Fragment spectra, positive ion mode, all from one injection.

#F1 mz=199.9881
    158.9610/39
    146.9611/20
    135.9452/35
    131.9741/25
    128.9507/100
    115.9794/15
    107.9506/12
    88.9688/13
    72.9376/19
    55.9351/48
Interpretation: Reads as inorganic or metal-containing ion. (p = 0.80). RT = 6.5 min

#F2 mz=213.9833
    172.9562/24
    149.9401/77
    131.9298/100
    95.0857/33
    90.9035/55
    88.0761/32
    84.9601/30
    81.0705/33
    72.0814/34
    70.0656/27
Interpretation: Reads as inorganic or metal-containing ion. A better scan would help confirm this. (p = 0.78). RT = 6.5 min

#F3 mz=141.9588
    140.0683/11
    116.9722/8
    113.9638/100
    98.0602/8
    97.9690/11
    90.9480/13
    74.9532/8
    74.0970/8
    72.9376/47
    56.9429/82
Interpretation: Probably not a sample metabolite as such: iron adduct ion, FeC3H4NO2+. (p = 0.97). RT = 6.4 min

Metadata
Acquired on: Q Exactive Plus
Run type: pooled QC
Method: C8 reverse phase, positive mode ddMS2, Q Exactive Plus
Dataset: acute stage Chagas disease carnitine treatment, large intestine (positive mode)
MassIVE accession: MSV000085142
